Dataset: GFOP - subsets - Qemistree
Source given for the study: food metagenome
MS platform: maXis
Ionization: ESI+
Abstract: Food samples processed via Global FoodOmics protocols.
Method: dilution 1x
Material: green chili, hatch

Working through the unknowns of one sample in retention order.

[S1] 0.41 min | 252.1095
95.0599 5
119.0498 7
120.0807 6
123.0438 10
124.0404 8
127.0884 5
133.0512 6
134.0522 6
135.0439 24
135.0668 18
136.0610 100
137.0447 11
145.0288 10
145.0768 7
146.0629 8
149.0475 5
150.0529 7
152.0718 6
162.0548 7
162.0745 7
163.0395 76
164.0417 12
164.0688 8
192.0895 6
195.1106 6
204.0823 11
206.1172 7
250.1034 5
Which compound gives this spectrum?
Tentative composition C10H14N5O3+.
Fragment ions: 95.0599 C5H7N2+ (C5H7N3O3 lost); 120.0807 C8H10N+ (C2H4N4O3 lost); 123.0438 C7H7O2+ (C3H7N5O lost); 133.0512 C6H5N4+ (C4H9NO3 lost); 135.0668 C6H7N4+ (C4H7NO3 lost); 136.0610 C5H6N5+ (C5H8O3 lost); 137.0447 C5H5N4O+ (C5H9NO2 lost); 145.0768 C9H9N2+ (CH5N3O3 lost)

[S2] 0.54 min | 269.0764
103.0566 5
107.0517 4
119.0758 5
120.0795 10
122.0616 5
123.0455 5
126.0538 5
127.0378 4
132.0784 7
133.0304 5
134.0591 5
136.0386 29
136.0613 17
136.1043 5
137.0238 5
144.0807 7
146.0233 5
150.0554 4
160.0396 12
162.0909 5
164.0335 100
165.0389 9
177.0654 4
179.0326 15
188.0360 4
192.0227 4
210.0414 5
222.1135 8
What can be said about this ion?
Tentative formulas, best first: C11H13N2O6+ (74% of fragment height).

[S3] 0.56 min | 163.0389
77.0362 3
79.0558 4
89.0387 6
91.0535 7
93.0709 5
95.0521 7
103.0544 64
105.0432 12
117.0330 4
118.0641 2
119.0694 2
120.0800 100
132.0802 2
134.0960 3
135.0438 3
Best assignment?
Fragments with one fitting formula: 103.0544 C8H7+, 91.0535 C7H7+, 89.0387 C7H5+.

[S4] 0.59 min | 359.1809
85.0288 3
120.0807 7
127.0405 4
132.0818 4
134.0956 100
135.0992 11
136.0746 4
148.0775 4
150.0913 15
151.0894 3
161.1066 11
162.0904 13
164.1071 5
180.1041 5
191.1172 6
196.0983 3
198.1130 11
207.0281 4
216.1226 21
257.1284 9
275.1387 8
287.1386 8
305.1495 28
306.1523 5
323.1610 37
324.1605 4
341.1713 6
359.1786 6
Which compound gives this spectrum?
C16H27N2O7+; most likely C16H26N2O7 as [M+H]+. No structure assigned.
Fragment ions: 120.0807 C8H10N+; 134.0956 C9H12N+; 136.0746 C8H10NO+; 150.0913 C9H12NO+; 161.1066 C10H13N2+ (C6H14O7 lost); 162.0904 C10H12NO+ (C6H15NO6 lost); 164.1071 C10H14NO+ (C6H13NO6 lost); 191.1172 C11H15N2O+ (C5H12O6 lost); 198.1130 C10H16NO3+ (C6H11NO4 lost); 216.1226 C10H18NO4+ (C6H9NO3 lost); 257.1284 C15H17N2O2+ (CH10O5 lost); 275.1387 C15H19N2O3+ (CH8O4 lost); 287.1386 C16H19N2O3+ (H8O4 lost); 305.1495 C16H21N2O4+ (3 H2O lost); 323.1610 C16H23N2O5+ (2 H2O lost); 341.1713 C16H25N2O6+ (H2O lost); 359.1786 precursor
Ranked candidates for C16H26N2O7 [M+H]+: O=Cc1ccc(CO)n1CCCCNCC(=O)C(O)C(O)C(O)CO (in silico), p=0.15; not listed, p=0.85

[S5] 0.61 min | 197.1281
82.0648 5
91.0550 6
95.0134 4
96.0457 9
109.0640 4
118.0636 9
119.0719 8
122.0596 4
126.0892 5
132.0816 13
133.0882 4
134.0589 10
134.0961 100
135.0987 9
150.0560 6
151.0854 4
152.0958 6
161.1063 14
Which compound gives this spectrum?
C10H17N2O2+; most likely C10H16N2O2 as [M+H]+. No structure assigned.
Fragment ions: 82.0648 C5H8N+ (C5H9NO2 lost); 91.0550 C7H7+ (C3H10N2O2 lost); 109.0640 C7H9O+ (C3H8N2O lost); 122.0596 C7H8NO+ (C3H9NO lost); 132.0816 C9H10N+ (CH7NO2 lost); 134.0589 C8H8NO+ (C2H9NO lost); 134.0961 C9H12N+ (CH5NO2 lost); 151.0854 C8H11N2O+ (C2H6O lost); 161.1063 C10H13N2+ (2 H2O lost)

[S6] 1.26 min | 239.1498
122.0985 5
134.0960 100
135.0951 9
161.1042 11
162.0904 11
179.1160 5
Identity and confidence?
Tentative formulas, best first: C11H19N4O2+ (69% of fragment height). Fragments with one fitting formula: 134.0960 C9H12N+.

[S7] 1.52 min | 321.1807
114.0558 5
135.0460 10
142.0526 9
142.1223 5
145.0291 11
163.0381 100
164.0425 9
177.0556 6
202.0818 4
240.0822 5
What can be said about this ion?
Tentative formulas, best first: C17H25N2O4+ (69% of fragment height). Assuming C17H25N2O4+: peaks explained: 177.0556 C10H9O3+, 163.0381 C9H7O3+, 145.0291 C9H5O2+, 142.1223 C8H16NO+, 114.0558 C5H8NO2+.

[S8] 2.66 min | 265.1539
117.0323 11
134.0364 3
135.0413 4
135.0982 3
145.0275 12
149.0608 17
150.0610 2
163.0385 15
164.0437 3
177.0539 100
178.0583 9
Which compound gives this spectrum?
[M+H]+ of C14H20N2O3; best candidate, uncertain: COc1ccc(C=CC(=O)NCCCCN)cc1O.
Fragment ions: 117.0323 C8H5O+ (C6H16N2O2 lost); 145.0275 C9H5O2+ (C5H16N2O lost); 163.0385 C9H7O3+ (C5H14N2 lost); 177.0539 C10H9O3+ (C4H12N2 lost)
Ranked candidates for C14H20N2O3 [M+H]+: COc1ccc(C=CC(=O)NCCCCN)cc1O, p=0.69; Feruloylputrescine, COc1cc(C=CC(=O)NCCCCN)ccc1O, p=0.16; not listed, p=0.15

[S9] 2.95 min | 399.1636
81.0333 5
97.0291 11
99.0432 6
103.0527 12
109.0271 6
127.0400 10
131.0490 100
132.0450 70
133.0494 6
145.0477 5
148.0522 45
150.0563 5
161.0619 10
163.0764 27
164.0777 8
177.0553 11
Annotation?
C19H27O9+; most likely C19H26O9 as [M+H]+. No structure assigned.
Fragment ions: 81.0333 C5H5O+; 97.0291 C5H5O2+; 99.0432 C5H7O2+; 131.0490 C9H7O+; 148.0522 C9H8O2+•; 163.0764 C10H11O2+; 177.0553 C10H9O3+

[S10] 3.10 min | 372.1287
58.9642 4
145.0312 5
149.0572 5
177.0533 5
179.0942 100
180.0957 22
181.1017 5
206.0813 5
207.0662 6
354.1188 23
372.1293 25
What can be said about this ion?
The ion is C16H22NO9+. Class: Cinnamic acids and derivatives. A better scan would help confirm this.
Fragment ions: 177.0533 C10H9O3+ (C6H13NO6 lost); 179.0942 C10H13NO2+•; 206.0813 C11H12NO3+ (C5H10O6 lost); 207.0662 C11H11O4+ (C5H11NO5 lost); 354.1188 C16H20NO8+ (H2O lost); 372.1293 precursor

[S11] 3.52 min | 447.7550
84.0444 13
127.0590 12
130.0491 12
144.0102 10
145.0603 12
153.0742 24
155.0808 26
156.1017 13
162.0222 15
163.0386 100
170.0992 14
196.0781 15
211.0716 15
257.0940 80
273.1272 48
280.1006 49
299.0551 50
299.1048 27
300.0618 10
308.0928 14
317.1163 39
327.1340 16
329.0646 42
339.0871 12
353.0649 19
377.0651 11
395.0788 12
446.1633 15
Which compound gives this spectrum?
Fragments with one fitting formula: 145.0603 C5H9N2O3+, 84.0444 C4H6NO+.

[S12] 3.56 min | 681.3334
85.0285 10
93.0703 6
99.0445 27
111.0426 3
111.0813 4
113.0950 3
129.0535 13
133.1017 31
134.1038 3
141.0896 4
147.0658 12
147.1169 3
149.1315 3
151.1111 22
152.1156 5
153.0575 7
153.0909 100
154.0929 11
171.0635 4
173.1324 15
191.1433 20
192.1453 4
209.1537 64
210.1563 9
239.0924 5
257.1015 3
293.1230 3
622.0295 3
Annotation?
Fragments with one fitting formula: 173.1324 C13H17+, 133.1017 C10H13+, 99.0445 C5H7O2+, 93.0703 C7H9+, 85.0285 C4H5O2+.

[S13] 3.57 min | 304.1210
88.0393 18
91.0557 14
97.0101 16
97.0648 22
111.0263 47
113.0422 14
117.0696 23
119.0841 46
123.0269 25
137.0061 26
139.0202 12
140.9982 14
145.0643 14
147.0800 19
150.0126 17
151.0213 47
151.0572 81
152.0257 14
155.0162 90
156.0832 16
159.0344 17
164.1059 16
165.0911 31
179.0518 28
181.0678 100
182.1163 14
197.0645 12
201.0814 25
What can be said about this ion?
C13H22NO5S+; most likely C13H21NO5S as [M+H]+. No structure assigned.
Fragment ions: 88.0393 C3H6NO2+; 97.0101 C5H5S+; 97.0648 C6H9O+; 111.0263 C6H7S+ (C7H15NO5 lost); 113.0422 C6H9S+ (C7H13NO5 lost); 117.0696 C9H9+ (C4H13NO5S lost); 123.0269 C7H7S+ (C6H15NO5 lost); 137.0061 C7H5OS+ (C6H17NO4 lost); 139.0202 C7H7OS+ (C6H15NO4 lost); 145.0643 C10H9O+ (C3H13NO4S lost); 147.0800 C10H11O+ (C3H11NO4S lost); 150.0126 C8H6OS+•; 151.0213 C8H7OS+ (C5H15NO4 lost); 151.0572 C9H11S+ (C4H11NO5 lost); 155.0162 C7H7O2S+ (C6H15NO3 lost); 156.0832 C8H14NS+ (C5H8O5 lost); 164.1059 C10H14NO+ (C3H8O4S lost); 165.0911 C10H13O2+ (C3H9NO3S lost); 179.0518 C10H11OS+ (C3H11NO4 lost); 181.0678 C10H13OS+ (C3H9NO4 lost); 182.1163 C10H16NO2+ (C3H6O3S lost)

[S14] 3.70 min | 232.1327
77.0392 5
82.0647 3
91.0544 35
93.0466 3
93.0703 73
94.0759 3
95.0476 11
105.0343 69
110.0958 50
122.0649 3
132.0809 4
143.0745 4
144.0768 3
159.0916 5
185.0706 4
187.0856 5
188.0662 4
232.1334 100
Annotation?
[M+H]+ of C14H17NO2; best candidate, uncertain: [(1R,5S)-8-azabicyclo[3.2.1]octan-3-yl] benzoate, O=C(OC1CC2CCC(C1)N2)c1ccccc1.
Fragment ions: 77.0392 C6H5+ (C8H13NO2 lost); 82.0647 C5H8N+ (C9H10O2 lost); 91.0544 C7H7+ (C7H11NO2 lost); 93.0703 C7H9+ (C7H9NO2 lost); 105.0343 C7H5O+ (C7H13NO lost); 110.0958 C7H12N+ (C7H6O2 lost); 132.0809 C9H10N+ (C5H8O2 lost); 232.1334 precursor
Ranked candidates for C14H17NO2 [M+H]+: [(1R,5S)-8-azabicyclo[3.2.1]octan-3-yl] benzoate, O=C(OC1CC2CCC(C1)N2)c1ccccc1, p=0.69; not listed, p=0.31

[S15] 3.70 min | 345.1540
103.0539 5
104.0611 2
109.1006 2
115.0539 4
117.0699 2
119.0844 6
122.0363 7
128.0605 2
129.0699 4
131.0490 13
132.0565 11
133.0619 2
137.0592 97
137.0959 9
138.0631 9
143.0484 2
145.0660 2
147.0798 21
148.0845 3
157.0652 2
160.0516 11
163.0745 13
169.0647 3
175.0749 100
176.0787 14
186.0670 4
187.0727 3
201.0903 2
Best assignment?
The ion is C16H25O8+. A better scan would help confirm this.
Fragment ions: 103.0539 C8H7+; 115.0539 C9H7+; 119.0844 C9H11+; 131.0490 C9H7O+; 132.0565 C9H8O+•; 137.0592 C8H9O2+; 137.0959 C9H13O+; 147.0798 C10H11O+ (C6H14O7 lost); 160.0516 C10H8O2+•; 163.0745 C10H11O2+ (C6H14O6 lost); 175.0749 C11H11O2+ (C5H14O6 lost)
